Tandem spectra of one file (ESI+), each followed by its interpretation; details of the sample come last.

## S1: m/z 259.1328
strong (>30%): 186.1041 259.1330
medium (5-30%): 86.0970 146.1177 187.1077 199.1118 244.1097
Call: Precursor loses C2H4O2 to 199.1118. Small ions: 86.0970 C5H12N+. Formula: undetermined. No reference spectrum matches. Elutes at 3.0 min.

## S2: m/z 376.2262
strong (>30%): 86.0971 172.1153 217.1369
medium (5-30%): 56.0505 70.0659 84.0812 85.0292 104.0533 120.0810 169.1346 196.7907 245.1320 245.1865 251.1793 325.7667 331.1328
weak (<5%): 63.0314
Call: Small ions: 120.0810 C8H10N+, 86.0971 C5H12N+, 84.0812 C5H10N+. Formula: undetermined. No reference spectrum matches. Elutes at 3.0 min.

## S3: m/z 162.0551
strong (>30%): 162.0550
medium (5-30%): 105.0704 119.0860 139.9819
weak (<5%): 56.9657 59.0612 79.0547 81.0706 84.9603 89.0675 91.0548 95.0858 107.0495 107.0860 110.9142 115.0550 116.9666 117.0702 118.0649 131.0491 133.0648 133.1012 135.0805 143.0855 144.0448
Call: Ion formula probably C9H8NO2+. Elutes at 3.1 min.

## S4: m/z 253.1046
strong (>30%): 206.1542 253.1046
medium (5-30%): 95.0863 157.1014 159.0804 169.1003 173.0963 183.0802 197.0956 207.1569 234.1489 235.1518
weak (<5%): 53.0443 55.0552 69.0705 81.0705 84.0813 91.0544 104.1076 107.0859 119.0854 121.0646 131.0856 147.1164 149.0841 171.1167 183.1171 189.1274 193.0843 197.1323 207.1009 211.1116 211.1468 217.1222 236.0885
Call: Ion formula probably C11H18NaO5+. Another ion of the same compound would help confirm this. Elutes at 3.1 min.

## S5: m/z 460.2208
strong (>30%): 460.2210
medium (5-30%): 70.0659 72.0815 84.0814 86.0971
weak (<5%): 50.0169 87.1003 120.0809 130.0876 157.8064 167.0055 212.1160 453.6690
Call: C25H31N3NaO4+; most likely C25H31N3O4 as [M+Na]+. No structure assigned. This scan alone may not settle the call. Confidence 0.71. Elutes at 3.0 min.
Possible structures for C25H31N3O4 [M+Na]+ (probability): Dicoumaroyl Spermidine, O=C(C=Cc1ccc(O)cc1)NCCCCNCCCNC(=O)C=Cc1ccc(O)cc1, p=10%; O=C1CC(c2ccc(O)cc2)NCCCN(C(=O)C=Cc2ccc(O)cc2)CCCCN1, p=9%; Lunarine, O=C1CCC23C=CC(=O)NCCCCNCCCNC(=O)C=Cc4ccc(c2c4)OC3C1, p=6%; none of these, p=75%
Annotated peaks: 70.0659 C4H8N+; 72.0815 C4H10N+; 84.0814 C5H10N+; 86.0971 C5H12N+; 120.0809 C8H10N+; 212.1160 C11H15N3Na+; 460.2210 precursor

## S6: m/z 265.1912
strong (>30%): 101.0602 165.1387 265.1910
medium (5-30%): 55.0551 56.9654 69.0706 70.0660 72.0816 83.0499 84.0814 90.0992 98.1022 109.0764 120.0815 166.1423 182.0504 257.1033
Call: Ion formula probably C15H25N2O2+. Confidence 0.63. Elutes at 3.0 min.
Annotated peaks: 55.0551 C4H7+; 69.0706 C5H9+; 70.0660 C4H8N+; 72.0816 C4H10N+; 83.0499 C5H7O+; 84.0814 C5H10N+; 101.0602 C5H9O2+; 109.0764 C6H9N2+; 120.0815 C8H10N+; 165.1387 C10H17N2+; 265.1910 precursor

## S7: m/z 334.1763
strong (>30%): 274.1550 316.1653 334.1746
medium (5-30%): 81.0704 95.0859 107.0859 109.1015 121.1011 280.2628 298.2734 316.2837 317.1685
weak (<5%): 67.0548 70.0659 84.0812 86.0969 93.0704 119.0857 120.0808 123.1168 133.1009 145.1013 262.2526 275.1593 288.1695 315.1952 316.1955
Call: Precursor loses C2H4O2 to 274.1550. Small ions: 121.1011 C9H13+, 119.0857 C9H11+, 109.1015 C8H13+, 107.0859 C8H11+, 95.0859 C7H11+, 86.0969 C5H12N+, 81.0704 C6H9+, 67.0548 C5H7+. Formula: undetermined. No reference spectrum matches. Elutes at 3.0 min.

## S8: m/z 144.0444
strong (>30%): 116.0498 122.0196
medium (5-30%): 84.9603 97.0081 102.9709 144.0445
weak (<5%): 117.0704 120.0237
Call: The ion is C9H6NO+. Much of the strong signal is not assigned to this ion. Elutes at 3.1 min.

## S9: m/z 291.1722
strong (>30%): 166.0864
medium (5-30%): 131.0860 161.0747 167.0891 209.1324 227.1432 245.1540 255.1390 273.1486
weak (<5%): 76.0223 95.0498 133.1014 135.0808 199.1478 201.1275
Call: The ion is C19H24NaO+. Another ion of the same compound would help confirm this. Much of the strong signal is not assigned to this ion. Elutes at 3.0 min.

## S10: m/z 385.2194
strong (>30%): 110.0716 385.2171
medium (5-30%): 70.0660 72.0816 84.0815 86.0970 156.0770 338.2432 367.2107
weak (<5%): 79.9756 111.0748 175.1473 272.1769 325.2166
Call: Precursor loses H2O to 367.2107. Small ions: 156.0770 C6H10N3O2+, 110.0716 C5H8N3+, 86.0970 C5H12N+, 84.0815 C5H10N+. Ranked ion formulas (unconfirmed): C16H29N6O5+ (51% of fragment height). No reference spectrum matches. Elutes at 3.1 min.

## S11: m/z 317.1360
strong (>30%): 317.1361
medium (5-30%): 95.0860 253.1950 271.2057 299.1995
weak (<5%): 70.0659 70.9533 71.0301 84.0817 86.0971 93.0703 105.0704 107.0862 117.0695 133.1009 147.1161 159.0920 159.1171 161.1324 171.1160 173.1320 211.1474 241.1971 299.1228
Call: Small ions: 161.1324 C12H17+, 159.1171 C12H15+, 159.0920 C10H11N2+, 107.0862 C8H11+, 105.0704 C8H9+, 95.0860 C7H11+, 93.0703 C7H9+, 86.0971 C5H12N+. Formula: undetermined. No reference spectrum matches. Elutes at 3.1 min.

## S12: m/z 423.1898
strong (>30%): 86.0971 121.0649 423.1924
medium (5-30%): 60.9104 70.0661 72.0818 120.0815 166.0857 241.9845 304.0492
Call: C22H28N2NaO5+; most likely C22H28N2O5 as [M+Na]+. No structure assigned. Another ion of the same compound would help confirm this. Confidence 0.82. Elutes at 3.0 min.
Annotated peaks: 70.0661 C4H8N+; 72.0818 C4H10N+; 86.0971 C5H12N+; 120.0815 C8H10N+; 121.0649 C8H9O+; 423.1924 precursor

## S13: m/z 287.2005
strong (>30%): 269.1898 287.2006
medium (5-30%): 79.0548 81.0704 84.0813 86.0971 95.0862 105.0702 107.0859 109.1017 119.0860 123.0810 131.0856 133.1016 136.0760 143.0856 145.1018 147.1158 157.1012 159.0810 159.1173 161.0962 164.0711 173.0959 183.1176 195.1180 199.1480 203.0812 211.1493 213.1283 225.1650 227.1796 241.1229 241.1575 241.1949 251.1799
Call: Precursor loses H2O to 269.1898, 2 H2O to 251.1799, CH2O2 to 241.1949, C2H4O2 to 227.1796. Small ions: 161.0962 C11H13O+, 159.1173 C12H15+, 157.1012 C12H13+, 145.1018 C11H13+, 143.0856 C11H11+, 133.1016 C10H13+, 131.0856 C10H11+, 123.0810 C8H11O+, 119.0860 C9H11+, 109.1017 C8H13+, 107.0859 C8H11+, 105.0702 C8H9+, 95.0862 C7H11+, 86.0971 C5H12N+, 84.0813 C5H10N+, 81.0704 C6H9+, 79.0548 C6H7+. Formula: undetermined. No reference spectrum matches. Elutes at 3.0 min.

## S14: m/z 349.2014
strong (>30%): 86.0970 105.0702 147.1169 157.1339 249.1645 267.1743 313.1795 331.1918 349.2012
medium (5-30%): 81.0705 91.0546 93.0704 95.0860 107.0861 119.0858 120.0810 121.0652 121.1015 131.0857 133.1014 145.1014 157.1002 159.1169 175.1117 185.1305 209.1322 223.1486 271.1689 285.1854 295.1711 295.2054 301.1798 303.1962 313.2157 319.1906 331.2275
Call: Precursor loses H2O to 331.1918, CH2O2 to 303.1962, 3 H2O to 295.1711, CH2O2 + H2O to 285.1854. Small ions: 159.1169 C12H15+, 157.1339 C8H17N2O+, 147.1169 C11H15+, 145.1014 C11H13+, 133.1014 C10H13+, 131.0857 C10H11+, 121.1015 C9H13+, 121.0652 C8H9O+, 120.0810 C8H10N+, 119.0858 C9H11+, 107.0861 C8H11+, 105.0702 C8H9+, 95.0860 C7H11+, 93.0704 C7H9+, 91.0546 C7H7+, 86.0970 C5H12N+, 81.0705 C6H9+. Formula: undetermined. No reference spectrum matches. Elutes at 3.0 min.

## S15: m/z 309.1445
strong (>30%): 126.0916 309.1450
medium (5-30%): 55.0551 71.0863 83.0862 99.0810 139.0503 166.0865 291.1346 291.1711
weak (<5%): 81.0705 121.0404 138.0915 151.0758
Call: C15H21N2O5+; most likely C15H20N2O5 as [M+H]+. No structure assigned. This scan alone may not settle the call. Confidence 0.89. Elutes at 3.1 min.
Annotated peaks: 55.0551 C4H7+; 71.0863 C5H11+; 81.0705 C6H9+; 83.0862 C6H11+; 99.0810 C6H11O+; 121.0404 C6H5N2O+; 126.0916 C7H12NO+; 138.0915 C8H12NO+; 139.0503 C6H7N2O2+; 151.0758 C9H11O2+; 166.0865 C9H12NO2+; 291.1346 C15H19N2O4+; 309.1450 precursor

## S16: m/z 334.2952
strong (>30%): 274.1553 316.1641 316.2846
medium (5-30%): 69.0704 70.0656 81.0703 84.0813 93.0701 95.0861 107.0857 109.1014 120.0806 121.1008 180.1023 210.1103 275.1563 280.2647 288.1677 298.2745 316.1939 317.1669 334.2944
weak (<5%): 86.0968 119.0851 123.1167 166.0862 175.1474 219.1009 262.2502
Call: Precursor loses H2O to 316.2846, 2 H2O to 298.2745, 3 H2O to 280.2647. Small ions: 109.1014 C8H13+, 107.0857 C8H11+, 95.0861 C7H11+, 93.0701 C7H9+, 84.0813 C5H10N+, 81.0703 C6H9+, 70.0656 C4H8N+, 69.0704 C5H9+. Formula: undetermined. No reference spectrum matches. Elutes at 3.0 min.

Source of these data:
Source: Rattus norvegicus
Mass spectrometer: Q Exactive
Strain: Sprague Dawley
Time: time point 2
Treatment: control diet
Extract: methanol-water methanol-water (1:1)
Material: feces
Latitude and longitude as deposited: 42.06 N, 87.67 W
Method: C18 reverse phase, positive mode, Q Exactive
Project: ONR Primary - Stool and Plasma
Tags: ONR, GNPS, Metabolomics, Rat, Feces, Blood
